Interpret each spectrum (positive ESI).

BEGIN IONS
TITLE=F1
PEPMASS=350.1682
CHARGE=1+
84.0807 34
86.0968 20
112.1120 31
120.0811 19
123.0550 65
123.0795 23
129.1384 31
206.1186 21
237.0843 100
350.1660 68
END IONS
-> Small ions: 129.1384 C7H17N2+, 120.0811 C8H10N+, 112.1120 C7H14N+, 86.0968 C5H12N+, 84.0807 C5H10N+. tR 2.5 min.

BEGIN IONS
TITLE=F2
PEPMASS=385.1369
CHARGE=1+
70.0656 16 C4H8N+
72.0809 7 C4H10N+
84.0810 17 C5H10N+
86.0966 9 C5H12N+
110.0715 11
112.0726 8 C4H11NNaO+
220.8444 7
245.0658 54 C11H12NNaO4+•
252.1740 9
385.1371 100 C18H22N2NaO6+ precursor
END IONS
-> Best ion formula, uncertain: C18H22N2NaO6+. This ion alone may not settle the call. tR 2.5 min.

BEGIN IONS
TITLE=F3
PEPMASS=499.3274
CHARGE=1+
72.0809 7 C4H10N+
84.0808 17 C5H10N+
107.0491 11 C7H7O+
112.1119 95 C7H14N+
129.1384 58 C7H17N2+
205.1332 10 C12H17N2O+
206.1174 82 C12H16NO2+
277.1900 19 C16H25N2O2+
351.2759 7 C19H35N4O2+
499.3272 100 C28H43N4O4+ precursor
END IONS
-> Tentatively O=C(CCc1ccccc1O)NCCCNCCCCNCCCNC(=O)CCc1ccccc1O or a related isomer (C28H42N4O4, [M+H]+). tR 2.5 min.
Candidates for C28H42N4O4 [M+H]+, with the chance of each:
- O=C(CCc1ccccc1O)NCCCNCCCCNCCCNC(=O)CCc1ccccc1O 17%
- NCCCNCCCCN(CCCNC(=O)CCc1ccc(O)cc1)C(=O)CCc1ccc(O)cc1 (in silico) 7%
- O=C(CCc1ccc(O)cc1)NCCCNCCCCNCCCNC(=O)CCc1ccc(O)cc1 4%
- something else 72%

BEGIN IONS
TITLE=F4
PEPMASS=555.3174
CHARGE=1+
70.0652 5 C4H8N+
84.0807 6 C5H10N+
100.0756 100 C5H10NO+
115.0318 5
126.8652 4
155.1173 18 C8H15N2O+
171.1494 8 C9H19N2O+
367.2858 5
537.3060 18 C30H41N4O5+ (loss of H2O)
555.3178 37 C30H43N4O6+ precursor
END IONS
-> Ion C30H43N4O6+, likely [M+H]+ of C30H42N4O6; structure open. This scan alone may not settle the call. tR 2.5 min.

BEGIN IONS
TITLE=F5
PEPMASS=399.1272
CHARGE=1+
70.0655 9 C4H8N+
84.0808 10 C5H10N+
86.0965 21 C5H12N+
98.0040 2
109.1007 2 C8H13+
110.0714 10 C5H8N3+
157.0610 4 C6H9N2O3+
295.1068 3
301.1492 3
399.1277 100 C17H20N4NaO6+ precursor
END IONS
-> [M+Na]+ of C17H20N4O6; best candidate, uncertain: Riboflavin, Cc1cc2nc3c(=O)[nH]c(=O)nc-3n(CC(O)C(O)C(O)CO)c2cc1C. tR 2.5 min.
Candidates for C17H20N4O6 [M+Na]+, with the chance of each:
- Riboflavin, Cc1cc2nc3c(=O)[nH]c(=O)nc-3n(CC(O)C(O)C(O)CO)c2cc1C 68%
- something else 32%

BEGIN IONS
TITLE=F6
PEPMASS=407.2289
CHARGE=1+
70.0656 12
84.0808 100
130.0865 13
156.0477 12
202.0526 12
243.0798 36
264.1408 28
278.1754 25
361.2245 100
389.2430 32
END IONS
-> Tentative formulas, best first: C20H31N4O5+, score 0.12. Losses from the precursor: CH2O2 to 361.2245. Small ions: 130.0865 C6H12NO2+, 84.0808 C5H10N+, 70.0656 C4H8N+. tR 2.5 min.

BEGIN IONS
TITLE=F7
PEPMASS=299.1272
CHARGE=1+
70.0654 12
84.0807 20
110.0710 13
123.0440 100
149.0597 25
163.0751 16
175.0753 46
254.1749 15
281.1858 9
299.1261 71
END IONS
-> Small ions: 123.0440 C7H7O2+, 110.0710 C5H8N3+, 84.0807 C5H10N+, 70.0654 C4H8N+. tR 2.5 min.

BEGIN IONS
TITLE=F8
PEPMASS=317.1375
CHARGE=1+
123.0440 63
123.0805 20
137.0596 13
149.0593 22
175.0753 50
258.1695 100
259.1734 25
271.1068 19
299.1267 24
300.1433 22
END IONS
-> Tentative formulas, best first: C12H22N4O4P+, score 0.43. Losses from the precursor: H2O to 299.1267. Small ions: 123.0805 C8H11O+, 123.0440 C7H7O2+. tR 2.5 min.

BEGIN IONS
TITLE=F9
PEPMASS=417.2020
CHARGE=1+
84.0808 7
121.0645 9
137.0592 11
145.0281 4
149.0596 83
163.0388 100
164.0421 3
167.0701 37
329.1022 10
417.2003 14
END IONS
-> Tentative formulas, best first: C22H29N2O6+, score 0.84. The first would be C22H28N2O6 as [M+H]+. Under C22H29N2O6+: assigned ions: 329.1022 C18H17O6+, 167.0701 C9H11O3+, 163.0388 C9H7O3+, 149.0596 C9H9O2+, 137.0592 C8H9O2+, 121.0645 C8H9O+, 84.0808 C5H10N+. tR 2.5 min.

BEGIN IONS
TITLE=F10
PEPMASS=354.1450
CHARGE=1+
84.0807 34 C5H10N+
130.0651 60 C9H8N+
150.0548 98 C8H8NO2+
152.0706 100 C8H10NO2+
163.0866 40 C9H11N2O+
225.0865 67 C10H13N2O4+
275.1176 37 C18H15N2O+ (loss of CH5NO3)
281.1280 67 C17H17N2O2+ (loss of C2H3NO2)
292.1446 31 C18H18N3O+ (loss of CH2O3)
310.1538 34 C18H20N3O2+ (loss of CO2)
END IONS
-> Ion C19H20N3O4+, likely [M+H]+ of C19H19N3O4; structure open. tR 2.6 min.
Candidates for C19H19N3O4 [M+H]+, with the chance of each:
- Cc1ncc(CO)c(C2NC(C(=O)O)Cc3c2[nH]c2ccccc32)c1O 46%
- Cc1ncc(CO)c(C=NC(Cc2c[nH]c3ccccc23)C(=O)O)c1O 9%
- O=C(O)C1=CC(=CC=NC(Cc2c[nH]c3ccccc23)C(=O)O)CCN1 3%
- something else 42%

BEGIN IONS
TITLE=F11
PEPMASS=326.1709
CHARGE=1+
70.0655 36 C4H8N+
84.0808 16 C5H10N+
110.0714 24 C5H8N3+
136.0505 86 C6H6N3O+
150.0547 9 C8H8NO2+
156.0771 10 C6H10N3O2+
229.1553 7 C11H21N2O3+ (loss of C4H3NO2)
262.1552 24 C14H20N3O2+ (loss of CH2O2 + H2O)
308.1588 26
326.1705 100 C15H24N3O5+ precursor
END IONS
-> Ion C15H24N3O5+, likely [M+H]+ of C15H23N3O5; structure open. tR 2.6 min.
Candidates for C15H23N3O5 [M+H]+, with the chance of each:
- O=C(O)CCCCCCCC(=O)NC(Cc1cnc[nH]1)C(=O)O (in silico) 17%
- something else 83%

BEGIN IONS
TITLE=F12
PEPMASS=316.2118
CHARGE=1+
70.0653 11 C4H8N+
84.0808 24 C5H10N+
86.0966 9 C5H12N+
100.0756 24 C5H10NO+
123.0437 26 C7H7O2+
123.0802 14 C8H11O+
175.0749 10
258.1696 100 C13H24NO4+ (loss of C3H6O)
259.0852 11
316.2120 37 C16H30NO5+ precursor
END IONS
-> Best ion formula, uncertain: C16H30NO5+. tR 2.6 min.

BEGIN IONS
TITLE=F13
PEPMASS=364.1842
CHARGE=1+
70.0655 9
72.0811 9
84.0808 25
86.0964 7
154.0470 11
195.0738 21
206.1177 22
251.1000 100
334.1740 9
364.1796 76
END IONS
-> Tentative formulas, best first: C16H27N3NaO5+, score 0.15. Small ions: 86.0964 C5H12N+, 84.0808 C5H10N+, 72.0811 C4H10N+, 70.0655 C4H8N+. tR 2.6 min.

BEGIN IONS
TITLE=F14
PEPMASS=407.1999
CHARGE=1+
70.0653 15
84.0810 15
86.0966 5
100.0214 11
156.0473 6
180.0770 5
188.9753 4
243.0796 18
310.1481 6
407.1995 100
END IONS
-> Tentative formulas, best first: C21H31N2O4S+, score 0.18. Small ions: 86.0966 C5H12N+, 84.0810 C5H10N+, 70.0653 C4H8N+. tR 2.6 min.

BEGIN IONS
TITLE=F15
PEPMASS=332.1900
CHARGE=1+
70.0654 24 C4H8N+
81.0699 16 C6H9+
84.0808 100 C5H10N+
86.0963 20 C5H12N+
104.0526 29 C4H10NS+
130.0866 19 C6H12NO2+
133.0315 24 C5H9O2S+
143.8656 15
150.0582 55 C5H12NO2S+
233.1295 27
END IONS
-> Best ion formula, uncertain: C16H30NO4S+. This scan alone may not settle the call. tR 2.6 min.

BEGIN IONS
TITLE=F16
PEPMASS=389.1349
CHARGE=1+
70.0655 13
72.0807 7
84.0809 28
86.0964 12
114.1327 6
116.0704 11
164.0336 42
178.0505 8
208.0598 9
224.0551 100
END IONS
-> Tentative formulas, best first: C19H21N2O7+, score 0.23. Small ions: 116.0704 C5H10NO2+, 86.0964 C5H12N+, 84.0809 C5H10N+, 72.0807 C4H10N+, 70.0655 C4H8N+. tR 2.6 min.

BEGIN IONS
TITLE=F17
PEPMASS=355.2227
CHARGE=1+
82.0652 76 C5H8N+
84.0809 100 C5H10N+
98.0599 13 C5H8NO+
130.0862 29 C6H12NO2+
208.1338 11 C12H18NO2+
210.1497 8 C12H20NO2+
274.1801 9 C17H24NO2+ (loss of CH7NO3)
291.2068 23 C17H27N2O2+ (loss of CH2O2 + H2O)
309.2167 32 C17H29N2O3+ (loss of CH2O2)
355.2230 62 C18H31N2O5+ precursor
END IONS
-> Best ion formula, uncertain: C18H31N2O5+. This scan alone may not settle the call. tR 2.6 min.

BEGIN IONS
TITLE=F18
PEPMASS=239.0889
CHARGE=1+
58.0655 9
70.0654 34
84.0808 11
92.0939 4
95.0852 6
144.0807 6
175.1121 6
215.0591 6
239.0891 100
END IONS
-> Small ions: 144.0807 C10H10N+, 95.0852 C7H11+, 84.0808 C5H10N+, 70.0654 C4H8N+, 58.0655 C3H8N+. tR 2.6 min.

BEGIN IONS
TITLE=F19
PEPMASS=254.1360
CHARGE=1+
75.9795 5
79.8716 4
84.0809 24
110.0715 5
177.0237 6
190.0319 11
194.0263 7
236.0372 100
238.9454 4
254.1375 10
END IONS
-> Ion formula C11H21NNaO4+; adduct and structure open. This ion alone may not settle the call. Much of the strong signal is not assigned to this ion. tR 2.6 min.

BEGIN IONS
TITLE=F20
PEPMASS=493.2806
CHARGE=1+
84.0808 17 C5H10N+
98.0962 20 C6H12N+
112.1119 19 C7H14N+
129.1386 17 C7H17N2+
155.1181 33 C8H15N2O+
198.1600 17 C10H20N3O+
251.0704 28 C16H11O3+
265.0845 31 C15H11N3O2+•
464.2537 20 C27H34N3O4+ (loss of CH3N)
493.2807 100 C28H37N4O4+ precursor
END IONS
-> Tentatively O=C1C2c3cc(ccc3OC2c2ccc(O)cc2)C2CC(O)=NCCCN1CCCCNCCCN2 or a related isomer (C28H36N4O4, [M+H]+). Likely class: 2-arylbenzofuran flavonoids. tR 2.6 min.
Candidates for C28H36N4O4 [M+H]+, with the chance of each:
- O=C1C2c3cc(ccc3OC2c2ccc(O)cc2)C2CC(O)=NCCCN1CCCCNCCCN2 37%
- O=C1CC2NCCCCNCCCN(CCCN1)C(=O)C1c3cc2ccc3OC1c1ccc(O)cc1 8%
- O=C1CC2NCCCNCCCCN(CCCN1)C(=O)C=Cc1ccc(O)c(c1)Oc1ccc2cc1 8%
- O=C1CC2NCCCNCCCCN(CCCN1)C(=O)C1c3c(cccc32)OC1c1ccc(O)cc1 6%
- something else 41%

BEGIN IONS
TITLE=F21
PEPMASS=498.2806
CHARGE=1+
70.0653 7 C4H8N+
84.0805 5 C5H10N+
86.0963 8 C5H12N+
107.0492 5 C7H7O+
110.0712 36 C5H8N3+
156.0769 28 C6H10N3O2+
252.8093 5
272.8783 5
452.2752 17 C23H38N3O6+ (loss of CH2O2)
498.2801 100 C24H40N3O8+ precursor
END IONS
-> Best ion formula, uncertain: C24H40N3O8+. This scan alone may not settle the call. tR 2.7 min.

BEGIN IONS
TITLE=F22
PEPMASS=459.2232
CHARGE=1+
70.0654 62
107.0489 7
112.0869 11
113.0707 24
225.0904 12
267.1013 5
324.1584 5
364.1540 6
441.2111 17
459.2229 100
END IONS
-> Tentative formulas, best first: C23H31N4O6+, score 0.80. The first would be C23H30N4O6 as [M+H]+. Under C23H31N4O6+: fragments: 441.2111 C23H29N4O5+, 364.1540 C22H22NO4+, 324.1584 C20H22NO3+, 267.1013 C17H15O3+, 225.0904 C15H13O2+, 113.0707 C5H9N2O+, 112.0869 C5H10N3+, 107.0489 C7H7O+, 70.0654 C4H8N+. tR 2.7 min.

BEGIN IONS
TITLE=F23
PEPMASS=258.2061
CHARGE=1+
70.0654 4 C4H8N+
81.0699 6 C6H9+
84.0809 10 C5H10N+
86.0965 23 C5H12N+
87.0441 13 C4H7O2+
140.0681 3
222.1857 9 C14H24NO+ (loss of 2 H2O)
240.1703 35
240.1959 41 C14H26NO2+ (loss of H2O)
258.2065 100 C14H28NO3+ precursor
END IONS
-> Ion C14H28NO3+, likely [M+H]+ of C14H27NO3; structure open. tR 2.7 min.
Candidates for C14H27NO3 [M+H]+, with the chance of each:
- CC1NC(CCCCCCCC(=O)O)CCC1O 12%
- something else 88%

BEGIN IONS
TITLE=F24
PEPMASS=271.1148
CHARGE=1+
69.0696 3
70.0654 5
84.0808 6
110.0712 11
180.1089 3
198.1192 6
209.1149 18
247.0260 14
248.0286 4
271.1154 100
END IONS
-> Small ions: 110.0712 C5H8N3+, 84.0808 C5H10N+, 70.0654 C4H8N+, 69.0696 C5H9+. tR 2.7 min.

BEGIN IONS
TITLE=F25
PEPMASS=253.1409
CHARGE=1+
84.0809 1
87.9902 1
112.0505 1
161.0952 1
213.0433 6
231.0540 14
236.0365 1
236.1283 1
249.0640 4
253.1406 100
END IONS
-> Best ion formula, uncertain: C12H22NaO4+. The call may need more than this one scan. tR 2.7 min.

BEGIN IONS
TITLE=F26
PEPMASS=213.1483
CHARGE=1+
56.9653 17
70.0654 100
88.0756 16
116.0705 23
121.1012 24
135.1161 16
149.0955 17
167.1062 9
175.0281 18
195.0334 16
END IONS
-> Small ions: 135.1161 C10H15+, 121.1012 C9H13+. tR 2.7 min.

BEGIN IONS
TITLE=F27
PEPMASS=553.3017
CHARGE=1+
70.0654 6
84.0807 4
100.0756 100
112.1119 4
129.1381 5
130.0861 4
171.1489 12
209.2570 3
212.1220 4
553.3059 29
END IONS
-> Tentative formulas, best first: C30H41N4O6+, score 0.09. Small ions: 100.0756 C5H10NO+, 70.0654 C4H8N+. tR 2.7 min.

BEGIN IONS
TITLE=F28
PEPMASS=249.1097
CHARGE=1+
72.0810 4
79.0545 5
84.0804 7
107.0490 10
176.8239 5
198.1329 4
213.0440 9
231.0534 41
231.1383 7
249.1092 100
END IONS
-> Small ions: 107.0490 C7H7O+, 84.0804 C5H10N+, 79.0545 C6H7+, 72.0810 C4H10N+. tR 2.7 min.

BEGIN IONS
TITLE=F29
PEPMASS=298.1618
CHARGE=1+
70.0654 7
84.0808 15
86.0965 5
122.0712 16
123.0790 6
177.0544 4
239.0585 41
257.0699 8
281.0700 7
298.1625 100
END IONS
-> Best ion formula, uncertain: C13H25NNaO5+. This ion alone may not settle the call. tR 2.7 min.

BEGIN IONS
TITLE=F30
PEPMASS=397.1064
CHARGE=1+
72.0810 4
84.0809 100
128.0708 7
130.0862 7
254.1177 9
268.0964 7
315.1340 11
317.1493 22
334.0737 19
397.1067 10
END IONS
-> Tentative formulas, best first: C17H21N2O7S+, score 0.57. The first would be C17H20N2O7S as [M+H]+. Under C17H21N2O7S+: fragment formulas: 334.0737 C16H16NO5S+, 317.1493 C17H21N2O4+, 315.1340 C17H19N2O4+, 268.0964 C16H14NO3+, 254.1177 C16H16NO2+, 130.0862 C6H12NO2+, 128.0708 C6H10NO2+, 84.0809 C5H10N+. Losses from the precursor: SO3 to 317.1493. tR 2.8 min.

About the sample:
Species: Mus musculus
Mass spectrometer: Q Exactive
Latitude and longitude as deposited: 42.06 N, 87.67 W
Sleep: sleep deprivation
Time: necropsy
Method: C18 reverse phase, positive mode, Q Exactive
Material: stool
Treatment: BBS (control)
Extract: methanol-water (1:1)
Strain: C57BL/6N
Project: ONR Primary - Stool
Keywords: sleep, GNPS, ONR, Stool, Metabolomics
Accession: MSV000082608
